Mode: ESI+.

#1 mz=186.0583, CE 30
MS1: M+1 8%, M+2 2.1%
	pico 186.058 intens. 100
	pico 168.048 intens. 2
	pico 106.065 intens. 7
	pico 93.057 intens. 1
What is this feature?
Best ion formula, uncertain: C8H12NO2S+. This spectrum alone may not be enough to confirm it. It comes off at 434 s.
Peak formulas, by exact mass: m/z 186.058 C8H12NO2S+ (precursor); m/z 168.048 C8H10NOS+ (loss of H2O); m/z 106.065 C7H8N+ (loss of CH4O2S); m/z 93.057 C6H7N+•

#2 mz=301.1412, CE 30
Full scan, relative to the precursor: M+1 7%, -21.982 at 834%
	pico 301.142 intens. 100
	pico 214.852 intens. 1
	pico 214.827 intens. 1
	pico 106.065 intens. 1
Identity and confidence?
Ion formula C16H22NaO4+; adduct and structure open. Another ion of the same compound would help confirm this. It comes off at 437 s.

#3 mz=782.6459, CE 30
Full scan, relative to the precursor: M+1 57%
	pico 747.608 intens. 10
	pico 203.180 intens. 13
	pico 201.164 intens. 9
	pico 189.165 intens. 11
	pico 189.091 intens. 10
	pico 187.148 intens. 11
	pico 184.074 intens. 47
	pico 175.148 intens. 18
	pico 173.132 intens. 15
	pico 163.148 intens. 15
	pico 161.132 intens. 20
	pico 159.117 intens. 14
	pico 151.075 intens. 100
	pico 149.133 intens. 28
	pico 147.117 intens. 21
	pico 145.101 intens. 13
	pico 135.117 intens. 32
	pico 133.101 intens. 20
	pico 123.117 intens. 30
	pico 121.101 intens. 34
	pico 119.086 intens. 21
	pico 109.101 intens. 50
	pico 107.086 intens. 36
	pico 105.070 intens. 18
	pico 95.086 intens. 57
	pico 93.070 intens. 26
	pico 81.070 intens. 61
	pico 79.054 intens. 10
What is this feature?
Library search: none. No formula scored well. Small ions: 173.132 C13H17+, 163.148 C12H19+, 161.132 C12H17+, 159.117 C12H15+, 151.075 C9H11O2+, 149.133 C11H17+, 147.117 C11H15+, 145.101 C11H13+, 135.117 C10H15+, 133.101 C10H13+, 123.117 C9H15+, 121.101 C9H13+, 119.086 C9H11+, 109.101 C8H13+, 107.086 C8H11+, 105.070 C8H9+, 95.086 C7H11+, 93.070 C7H9+, 81.070 C6H9+, 79.054 C6H7+. It comes off at 430 s.

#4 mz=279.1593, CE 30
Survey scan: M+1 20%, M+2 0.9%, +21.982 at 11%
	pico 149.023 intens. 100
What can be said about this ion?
Likely formula C16H22O4 ([M+H]+, ion C16H23O4+). It comes off at 436 s.
Candidates for C16H22O4 [M+H]+, with the chance of each: 44% Dibutyl phthalate, CCCCOC(=O)c1ccccc1C(=O)OCCCC; 6% Diisobutyl phthalate, CC(C)COC(=O)c1ccccc1C(=O)OCC(C)C; 6% Octyl hydrogen phthalate, CCCCCCCCOC(=O)c1ccccc1C(=O)O; 44% none of these
Peak formulas, by exact mass: m/z 149.023 C8H5O3+

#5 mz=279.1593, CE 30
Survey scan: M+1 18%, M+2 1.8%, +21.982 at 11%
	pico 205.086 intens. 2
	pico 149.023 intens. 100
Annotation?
[M+H]+ of C16H22O4; a weak lead is Dibutyl phthalate, CCCCOC(=O)c1ccccc1C(=O)OCCCC or something close to it. It comes off at 431 s.
Candidates for C16H22O4 [M+H]+, with the chance of each: 44% Dibutyl phthalate, CCCCOC(=O)c1ccccc1C(=O)OCCCC; 6% Diisobutyl phthalate, CC(C)COC(=O)c1ccccc1C(=O)OCC(C)C; 5% Octyl hydrogen phthalate, CCCCCCCCOC(=O)c1ccccc1C(=O)O; 45% none of these
Peak formulas, by exact mass: m/z 149.023 C8H5O3+

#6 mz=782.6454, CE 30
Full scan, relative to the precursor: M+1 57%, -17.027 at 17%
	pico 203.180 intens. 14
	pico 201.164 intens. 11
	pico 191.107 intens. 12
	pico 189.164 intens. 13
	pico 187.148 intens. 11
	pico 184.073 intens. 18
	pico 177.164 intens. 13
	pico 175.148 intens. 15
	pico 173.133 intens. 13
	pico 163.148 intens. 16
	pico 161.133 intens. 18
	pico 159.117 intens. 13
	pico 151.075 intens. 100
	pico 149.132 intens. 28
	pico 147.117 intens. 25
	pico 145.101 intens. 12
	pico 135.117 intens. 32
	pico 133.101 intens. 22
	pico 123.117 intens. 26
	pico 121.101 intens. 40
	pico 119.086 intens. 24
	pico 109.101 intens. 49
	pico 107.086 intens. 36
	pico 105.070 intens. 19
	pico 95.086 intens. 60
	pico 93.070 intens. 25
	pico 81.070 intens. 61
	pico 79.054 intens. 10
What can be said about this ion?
Best ion formula, uncertain: C53H84NO3+. It comes off at 433 s.
Candidates for C53H80O3 [M+NH4]+, with the chance of each: 14% CC(C)=CCCC(C)=CCCC(C)=CCCC(C)=CCCC(C)=CCCC(C)=CCCC(C)=CCCC(C)=CC(O)CC(C)=CCC1=CC(=O)C(C)=C(C)C1=O; 86% none of these
Peak formulas, by exact mass: m/z 203.180 C15H23+; m/z 201.164 C15H21+; m/z 191.107 C12H15O2+; m/z 189.164 C14H21+; m/z 187.148 C14H19+; m/z 177.164 C13H21+; m/z 175.148 C13H19+; m/z 173.133 C13H17+; m/z 163.148 C12H19+; m/z 161.133 C12H17+; m/z 159.117 C12H15+; m/z 151.075 C9H11O2+; m/z 149.132 C11H17+; m/z 147.117 C11H15+; m/z 145.101 C11H13+; m/z 135.117 C10H15+; m/z 133.101 C10H13+; m/z 123.117 C9H15+; m/z 121.101 C9H13+; m/z 119.086 C9H11+; m/z 109.101 C8H13+; m/z 107.086 C8H11+; m/z 105.070 C8H9+; m/z 95.086 C7H11+; m/z 93.070 C7H9+; m/z 81.070 C6H9+; m/z 79.054 C6H7+

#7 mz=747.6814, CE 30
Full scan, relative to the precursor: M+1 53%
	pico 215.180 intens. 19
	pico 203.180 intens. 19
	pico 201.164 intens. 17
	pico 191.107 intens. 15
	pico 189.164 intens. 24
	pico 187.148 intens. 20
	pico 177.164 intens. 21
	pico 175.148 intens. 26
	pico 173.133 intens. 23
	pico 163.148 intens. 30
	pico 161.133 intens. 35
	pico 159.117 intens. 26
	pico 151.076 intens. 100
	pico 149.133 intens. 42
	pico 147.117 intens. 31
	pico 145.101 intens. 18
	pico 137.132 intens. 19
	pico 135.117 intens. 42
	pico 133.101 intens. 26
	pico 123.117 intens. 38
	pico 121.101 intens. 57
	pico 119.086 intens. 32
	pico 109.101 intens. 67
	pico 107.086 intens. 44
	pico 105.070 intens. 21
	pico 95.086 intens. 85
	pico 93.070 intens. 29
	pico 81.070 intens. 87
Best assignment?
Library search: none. Ranked ion formulas (unconfirmed): C43H91N2O7+ (score 0.21, explains 100%). Small ions: 173.133 C13H17+, 163.148 C12H19+, 161.133 C12H17+, 159.117 C12H15+, 151.076 C9H11O2+, 149.133 C11H17+, 147.117 C11H15+, 145.101 C11H13+, 137.132 C10H17+, 135.117 C10H15+, 133.101 C10H13+, 123.117 C9H15+, 121.101 C9H13+, 119.086 C9H11+, 109.101 C8H13+, 107.086 C8H11+, 105.070 C8H9+, 95.086 C7H11+, 93.070 C7H9+, 81.070 C6H9+. It comes off at 431 s.

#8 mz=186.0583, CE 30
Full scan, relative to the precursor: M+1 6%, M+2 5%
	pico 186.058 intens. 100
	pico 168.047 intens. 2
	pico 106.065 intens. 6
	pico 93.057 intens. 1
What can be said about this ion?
Best ion formula, uncertain: C8H12NO2S+. This spectrum alone may not be enough to confirm it. It comes off at 432 s.
Peak formulas, by exact mass: m/z 186.058 C8H12NO2S+ (precursor); m/z 168.047 C8H10NOS+ (loss of H2O); m/z 106.065 C7H8N+ (loss of CH4O2S); m/z 93.057 C6H7N+•

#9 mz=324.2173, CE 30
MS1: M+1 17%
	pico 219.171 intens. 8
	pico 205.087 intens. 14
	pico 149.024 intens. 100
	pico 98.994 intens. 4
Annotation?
Likely Dipentyl phthalate, CCCCCOC(=O)c1ccccc1C(=O)OCCCCC or a close isomer (C18H26O4, [M+NH4]+). It comes off at 433 s.
Peak formulas, by exact mass: m/z 149.024 C8H5O3+

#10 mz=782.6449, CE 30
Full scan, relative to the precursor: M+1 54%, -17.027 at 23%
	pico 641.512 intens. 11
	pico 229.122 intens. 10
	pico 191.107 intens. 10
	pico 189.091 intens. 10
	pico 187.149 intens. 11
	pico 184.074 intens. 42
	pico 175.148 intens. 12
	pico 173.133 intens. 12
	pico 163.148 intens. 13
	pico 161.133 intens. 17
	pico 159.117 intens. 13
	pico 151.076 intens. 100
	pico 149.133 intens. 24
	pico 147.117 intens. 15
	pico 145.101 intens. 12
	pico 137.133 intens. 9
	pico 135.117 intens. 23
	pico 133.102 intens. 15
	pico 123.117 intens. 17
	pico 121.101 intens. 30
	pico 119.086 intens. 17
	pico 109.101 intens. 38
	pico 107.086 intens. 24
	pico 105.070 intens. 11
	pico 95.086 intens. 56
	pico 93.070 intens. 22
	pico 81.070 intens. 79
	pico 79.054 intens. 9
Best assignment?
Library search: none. No formula scored well. Small ions: 163.148 C12H19+, 161.133 C12H17+, 159.117 C12H15+, 151.076 C9H11O2+, 149.133 C11H17+, 147.117 C11H15+, 145.101 C11H13+, 137.133 C10H17+, 135.117 C10H15+, 133.102 C10H13+, 123.117 C9H15+, 121.101 C9H13+, 119.086 C9H11+, 109.101 C8H13+, 107.086 C8H11+, 105.070 C8H9+, 95.086 C7H11+, 93.070 C7H9+, 81.070 C6H9+, 79.054 C6H7+. It comes off at 438 s.

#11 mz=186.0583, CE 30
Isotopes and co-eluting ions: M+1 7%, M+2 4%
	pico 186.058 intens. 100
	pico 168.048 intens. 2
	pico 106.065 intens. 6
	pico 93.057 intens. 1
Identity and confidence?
Best ion formula, uncertain: C8H12NO2S+. This spectrum alone may not be enough to confirm it. It comes off at 429 s.
Peak formulas, by exact mass: m/z 186.058 C8H12NO2S+ (precursor); m/z 168.048 C8H10NOS+ (loss of H2O); m/z 106.065 C7H8N+ (loss of CH4O2S); m/z 93.057 C6H7N+•

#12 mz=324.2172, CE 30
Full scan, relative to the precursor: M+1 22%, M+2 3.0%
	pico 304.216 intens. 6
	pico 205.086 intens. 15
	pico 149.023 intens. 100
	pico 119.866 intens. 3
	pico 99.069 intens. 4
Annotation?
Likely formula C18H26O4 ([M+NH4]+, ion C18H30NO4+). Class: Benzene and substituted derivatives. It comes off at 430 s.
Candidates for C18H26O4 [M+NH4]+, with the chance of each: 13% 1-O-butyl 2-O-hexyl benzene-1,2-dicarboxylate, CCCCCCOC(=O)c1ccccc1C(=O)OCCCC; 87% none of these
Peak formulas, by exact mass: m/z 149.023 C8H5O3+

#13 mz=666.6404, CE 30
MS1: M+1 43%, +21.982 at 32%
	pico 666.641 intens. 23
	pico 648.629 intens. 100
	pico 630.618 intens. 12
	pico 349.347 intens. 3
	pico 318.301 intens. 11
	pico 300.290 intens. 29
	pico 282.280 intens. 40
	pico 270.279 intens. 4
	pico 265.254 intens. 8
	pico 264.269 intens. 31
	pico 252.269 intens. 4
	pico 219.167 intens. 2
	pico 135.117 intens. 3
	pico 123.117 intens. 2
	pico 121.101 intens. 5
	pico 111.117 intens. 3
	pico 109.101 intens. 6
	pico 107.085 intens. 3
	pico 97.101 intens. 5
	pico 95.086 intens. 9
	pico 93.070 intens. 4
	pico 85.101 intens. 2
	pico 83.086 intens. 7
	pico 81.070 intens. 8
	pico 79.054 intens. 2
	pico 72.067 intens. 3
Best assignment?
A weak lead: Cer 42:1;O3, C42H83NO4, [M+H]+. It comes off at 433 s.
Peak formulas, by exact mass: m/z 666.641 C42H84NO4+ (precursor); m/z 648.629 C42H82NO3+ (loss of H2O); m/z 630.618 C42H80NO2+ (loss of 2 H2O); m/z 318.301 C18H40NO3+; m/z 300.290 C18H38NO2+; m/z 282.280 C18H36NO+; m/z 265.254 C18H33O+; m/z 264.269 C18H34N+; m/z 252.269 C17H34N+; m/z 121.101 C9H13+; m/z 109.101 C8H13+; m/z 97.101 C7H13+; m/z 95.086 C7H11+; m/z 83.086 C6H11+; m/z 81.070 C6H9+

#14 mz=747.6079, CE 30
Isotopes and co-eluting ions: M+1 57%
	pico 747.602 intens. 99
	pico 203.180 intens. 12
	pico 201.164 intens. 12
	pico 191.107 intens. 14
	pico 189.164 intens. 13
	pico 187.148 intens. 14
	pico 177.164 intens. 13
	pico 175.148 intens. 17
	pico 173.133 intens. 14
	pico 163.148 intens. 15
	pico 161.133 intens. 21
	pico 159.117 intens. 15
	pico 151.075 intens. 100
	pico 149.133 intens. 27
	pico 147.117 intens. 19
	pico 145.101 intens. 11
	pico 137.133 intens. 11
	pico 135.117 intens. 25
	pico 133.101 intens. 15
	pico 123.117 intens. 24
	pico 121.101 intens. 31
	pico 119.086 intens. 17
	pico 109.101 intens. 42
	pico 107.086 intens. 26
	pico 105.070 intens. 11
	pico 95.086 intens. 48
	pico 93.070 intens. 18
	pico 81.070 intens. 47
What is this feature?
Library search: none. Ranked ion formulas (unconfirmed): C53H79O2+ (score 0.86, explains 100%). Top candidate: [M+H]+ of C53H78O2. Under C53H79O2+: fragments: 203.180 C15H23+, 201.164 C15H21+, 191.107 C12H15O2+, 189.164 C14H21+, 187.148 C14H19+, 177.164 C13H21+, 175.148 C13H19+, 173.133 C13H17+, 163.148 C12H19+, 161.133 C12H17+, 159.117 C12H15+, 151.075 C9H11O2+, 149.133 C11H17+, 147.117 C11H15+, 145.101 C11H13+, 137.133 C10H17+, 135.117 C10H15+, 133.101 C10H13+, 123.117 C9H15+, 121.101 C9H13+, 119.086 C9H11+, 109.101 C8H13+, 107.086 C8H11+, 105.070 C8H9+, 95.086 C7H11+, 93.070 C7H9+, 81.070 C6H9+. It comes off at 435 s.

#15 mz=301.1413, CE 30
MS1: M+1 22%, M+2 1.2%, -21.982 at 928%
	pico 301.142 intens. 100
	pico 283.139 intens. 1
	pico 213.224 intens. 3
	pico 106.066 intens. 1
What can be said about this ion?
Ion formula C16H22NaO4+; adduct and structure open. Another ion of the same compound would help confirm this. It comes off at 432 s.

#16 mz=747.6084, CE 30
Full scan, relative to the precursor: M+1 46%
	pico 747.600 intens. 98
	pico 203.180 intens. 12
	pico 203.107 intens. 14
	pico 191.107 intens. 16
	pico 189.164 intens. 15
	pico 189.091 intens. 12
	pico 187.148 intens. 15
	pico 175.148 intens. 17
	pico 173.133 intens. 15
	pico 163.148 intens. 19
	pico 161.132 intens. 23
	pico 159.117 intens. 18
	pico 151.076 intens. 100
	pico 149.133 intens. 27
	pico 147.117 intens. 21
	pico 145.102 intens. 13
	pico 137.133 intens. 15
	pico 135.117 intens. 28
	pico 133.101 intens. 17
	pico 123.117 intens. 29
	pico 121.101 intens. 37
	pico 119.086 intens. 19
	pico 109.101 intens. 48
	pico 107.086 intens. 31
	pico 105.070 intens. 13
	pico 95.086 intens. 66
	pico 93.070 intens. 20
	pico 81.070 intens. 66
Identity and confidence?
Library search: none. Ranked ion formulas (unconfirmed): C53H79O2+ (score 0.85, explains 100%). Top candidate: [M+H]+ of C53H78O2. Under C53H79O2+: peaks explained: 203.180 C15H23+, 203.107 C13H15O2+, 191.107 C12H15O2+, 189.164 C14H21+, 189.091 C12H13O2+, 187.148 C14H19+, 175.148 C13H19+, 173.133 C13H17+, 163.148 C12H19+, 161.132 C12H17+, 159.117 C12H15+, 151.076 C9H11O2+, 149.133 C11H17+, 147.117 C11H15+, 145.102 C11H13+, 137.133 C10H17+, 135.117 C10H15+, 133.101 C10H13+, 123.117 C9H15+, 121.101 C9H13+, 119.086 C9H11+, 109.101 C8H13+, 107.086 C8H11+, 105.070 C8H9+, 95.086 C7H11+, 93.070 C7H9+, 81.070 C6H9+. It comes off at 438 s.

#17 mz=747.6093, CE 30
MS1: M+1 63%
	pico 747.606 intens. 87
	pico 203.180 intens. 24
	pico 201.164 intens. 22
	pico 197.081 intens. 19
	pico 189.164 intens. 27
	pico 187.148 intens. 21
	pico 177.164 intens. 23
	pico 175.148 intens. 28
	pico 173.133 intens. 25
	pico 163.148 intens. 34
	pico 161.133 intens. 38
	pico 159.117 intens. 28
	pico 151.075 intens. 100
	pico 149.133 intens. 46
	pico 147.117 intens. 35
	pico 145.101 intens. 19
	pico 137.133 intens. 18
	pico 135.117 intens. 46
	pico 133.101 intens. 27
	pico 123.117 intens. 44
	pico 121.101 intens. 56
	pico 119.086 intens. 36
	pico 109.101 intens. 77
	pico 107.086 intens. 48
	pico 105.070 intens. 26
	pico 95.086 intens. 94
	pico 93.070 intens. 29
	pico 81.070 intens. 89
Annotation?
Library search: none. Ranked ion formulas (unconfirmed): C53H79O2+ (score 0.49, explains 100%); C41H83N2O9+ (score 0.20, explains 100%). Small ions: 173.133 C13H17+, 163.148 C12H19+, 161.133 C12H17+, 159.117 C12H15+, 151.075 C9H11O2+, 149.133 C11H17+, 147.117 C11H15+, 145.101 C11H13+, 137.133 C10H17+, 135.117 C10H15+, 133.101 C10H13+, 123.117 C9H15+, 121.101 C9H13+, 119.086 C9H11+, 109.101 C8H13+, 107.086 C8H11+, 105.070 C8H9+, 95.086 C7H11+, 93.070 C7H9+, 81.070 C6H9+. It comes off at 430 s.

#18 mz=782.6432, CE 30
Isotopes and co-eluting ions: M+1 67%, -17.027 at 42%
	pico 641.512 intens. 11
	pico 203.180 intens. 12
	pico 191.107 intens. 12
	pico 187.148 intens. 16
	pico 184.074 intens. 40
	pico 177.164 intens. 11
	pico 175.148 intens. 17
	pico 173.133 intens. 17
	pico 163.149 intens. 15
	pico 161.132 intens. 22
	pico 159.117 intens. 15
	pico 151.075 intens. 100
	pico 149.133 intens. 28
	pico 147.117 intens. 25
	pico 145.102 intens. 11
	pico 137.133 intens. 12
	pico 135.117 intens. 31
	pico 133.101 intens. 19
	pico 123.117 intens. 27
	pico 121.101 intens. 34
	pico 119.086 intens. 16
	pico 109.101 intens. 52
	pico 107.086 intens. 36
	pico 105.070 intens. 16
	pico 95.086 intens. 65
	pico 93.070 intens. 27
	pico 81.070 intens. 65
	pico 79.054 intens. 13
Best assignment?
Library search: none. No formula scored well. Small ions: 173.133 C13H17+, 163.149 C12H19+, 161.132 C12H17+, 159.117 C12H15+, 151.075 C9H11O2+, 149.133 C11H17+, 147.117 C11H15+, 145.102 C11H13+, 137.133 C10H17+, 135.117 C10H15+, 133.101 C10H13+, 123.117 C9H15+, 121.101 C9H13+, 119.086 C9H11+, 109.101 C8H13+, 107.086 C8H11+, 105.070 C8H9+, 95.086 C7H11+, 93.070 C7H9+, 81.070 C6H9+, 79.054 C6H7+. It comes off at 436 s.

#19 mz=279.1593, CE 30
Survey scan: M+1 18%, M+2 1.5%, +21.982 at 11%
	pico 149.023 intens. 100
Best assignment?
[M+H]+ of C16H22O4; a weak lead is Dibutyl phthalate, CCCCOC(=O)c1ccccc1C(=O)OCCCC or something close to it. It comes off at 434 s.
Candidates for C16H22O4 [M+H]+, with the chance of each: 44% Dibutyl phthalate, CCCCOC(=O)c1ccccc1C(=O)OCCCC; 6% Diisobutyl phthalate, CC(C)COC(=O)c1ccccc1C(=O)OCC(C)C; 6% Octyl hydrogen phthalate, CCCCCCCCOC(=O)c1ccccc1C(=O)O; 44% none of these
Peak formulas, by exact mass: m/z 149.023 C8H5O3+

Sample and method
Source: Arabidopsis thaliana
Acquired on: Thermo Q Exactive HF hybrid Orbitrap
This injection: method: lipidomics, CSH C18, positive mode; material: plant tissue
Data set: Arabidopsis Nit1 knockout metabolomics
Repository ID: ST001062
